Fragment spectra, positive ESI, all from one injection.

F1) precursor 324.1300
LARGE, over 30%: m/z 136.0626 [C5H6N5+], 213.1245 [C10H17N2O3+]
MEDIUM, 10 to 30%: m/z 85.0301, 86.0971 [C5H12N+], 110.0722 [C5H8N3+], 116.0715 [C5H10NO2+], 183.1502, 211.1458
SMALL, up to 10%: m/z 84.0455, 84.0821 [C5H10N+], 98.0596 [C5H8NO+], 120.0820 [C8H10N+], 126.0564 [C6H8NO2+], 137.0653, 140.0729, 141.0552 [C7H9O3+], 141.1032, 180.1150, 189.0803, 196.1141, 214.1254, 226.1530
ID: Ion formula probably C13H18N5O5+. Estimated probability 0.58. It comes off at 2.3 min.
Chance of each structure for C13H17N5O5 [M+H]+: 14% CCOC1OC2C(CO)OC(n3cnc4c(N)ncnc43)C2O1; 11% CCC(=O)OC1C(CO)OC(n2cnc3c(N)ncnc32)C1O; 8% CCC(=O)OC1C(O)C(CO)OC1n1cnc2c(N)ncnc21; 6% propionyl adenylate, CCC(=O)OCC1OC(n2cnc3c(N)ncnc32)C(O)C1O; 61% other

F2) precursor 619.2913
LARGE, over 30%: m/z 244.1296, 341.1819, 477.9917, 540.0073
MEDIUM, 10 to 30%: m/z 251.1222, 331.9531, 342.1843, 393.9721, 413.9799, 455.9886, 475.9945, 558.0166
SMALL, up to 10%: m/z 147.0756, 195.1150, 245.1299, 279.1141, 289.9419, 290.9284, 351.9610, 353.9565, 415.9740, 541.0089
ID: C29H43N6O7S+; most likely C29H42N6O7S as [M+H]+. No structure assigned. Much of the strong signal is not assigned to this ion. It comes off at 2.5 min.

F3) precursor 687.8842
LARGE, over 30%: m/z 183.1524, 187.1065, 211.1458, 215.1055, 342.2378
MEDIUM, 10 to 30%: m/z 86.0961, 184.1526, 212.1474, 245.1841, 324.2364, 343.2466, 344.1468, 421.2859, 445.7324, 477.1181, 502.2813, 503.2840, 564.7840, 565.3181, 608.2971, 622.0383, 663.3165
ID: Small ions: 86.0961 C5H12N+. Commonly read as 86.0961 (leucine or isoleucine immonium), though other structures fit. It comes off at 3.6 min.

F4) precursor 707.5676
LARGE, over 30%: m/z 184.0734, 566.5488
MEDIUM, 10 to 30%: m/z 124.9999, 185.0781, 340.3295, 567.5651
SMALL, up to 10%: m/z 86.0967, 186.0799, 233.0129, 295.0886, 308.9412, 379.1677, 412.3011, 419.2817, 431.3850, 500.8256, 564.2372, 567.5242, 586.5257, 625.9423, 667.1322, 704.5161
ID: Precursor loses C2H8NO4P to 566.5488. Small ions: 86.0967 C5H12N+. It comes off at 5.6 min.

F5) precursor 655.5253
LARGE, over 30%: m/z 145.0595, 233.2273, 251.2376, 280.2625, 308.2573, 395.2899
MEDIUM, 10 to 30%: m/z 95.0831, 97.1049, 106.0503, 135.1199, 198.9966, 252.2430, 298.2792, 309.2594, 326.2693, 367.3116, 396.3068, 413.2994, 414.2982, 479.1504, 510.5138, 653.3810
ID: Ion formula probably C37H71N2O7+. This spectrum alone may not be enough to confirm it. It comes off at 6.6 min.

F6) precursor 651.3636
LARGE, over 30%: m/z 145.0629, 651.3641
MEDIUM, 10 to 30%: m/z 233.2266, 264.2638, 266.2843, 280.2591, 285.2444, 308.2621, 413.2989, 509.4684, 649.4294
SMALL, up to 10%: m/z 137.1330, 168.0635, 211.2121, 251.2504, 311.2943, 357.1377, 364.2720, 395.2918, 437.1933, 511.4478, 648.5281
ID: Small ions: 137.1330 C10H17+. It comes off at 6.6 min.

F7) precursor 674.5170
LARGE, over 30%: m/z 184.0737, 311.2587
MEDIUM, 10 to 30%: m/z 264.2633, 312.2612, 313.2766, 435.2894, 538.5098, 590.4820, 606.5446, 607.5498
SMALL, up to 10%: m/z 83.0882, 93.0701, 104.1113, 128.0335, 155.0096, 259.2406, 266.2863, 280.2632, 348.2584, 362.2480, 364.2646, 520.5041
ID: Small ions: 93.0701 C7H9+. It comes off at 6.7 min.

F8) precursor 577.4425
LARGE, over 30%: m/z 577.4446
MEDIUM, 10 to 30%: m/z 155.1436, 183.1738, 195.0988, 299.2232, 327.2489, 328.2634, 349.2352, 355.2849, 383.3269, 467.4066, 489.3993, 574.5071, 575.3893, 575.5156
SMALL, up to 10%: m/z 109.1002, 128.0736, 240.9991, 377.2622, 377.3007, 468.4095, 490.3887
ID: Unassigned. It comes off at 6.8 min.

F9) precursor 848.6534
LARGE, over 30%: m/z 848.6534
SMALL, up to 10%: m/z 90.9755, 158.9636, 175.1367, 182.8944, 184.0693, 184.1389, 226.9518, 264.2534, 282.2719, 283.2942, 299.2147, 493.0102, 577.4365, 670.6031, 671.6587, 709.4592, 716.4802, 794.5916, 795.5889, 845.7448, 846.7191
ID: Ion formula probably C50H91NO7P+. This scan alone may not settle the call. It comes off at 7.0 min.

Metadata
Sample origin: Bacteroides dorei
Instrument: maXis
Medium: fecal culture medium with bile salts
Method: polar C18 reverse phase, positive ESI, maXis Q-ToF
Strain: Bacteroides dorei CL02T00C15
Time: 72 h anaerobic incubation
Material: bacterial culture
Extract: methanol
Project: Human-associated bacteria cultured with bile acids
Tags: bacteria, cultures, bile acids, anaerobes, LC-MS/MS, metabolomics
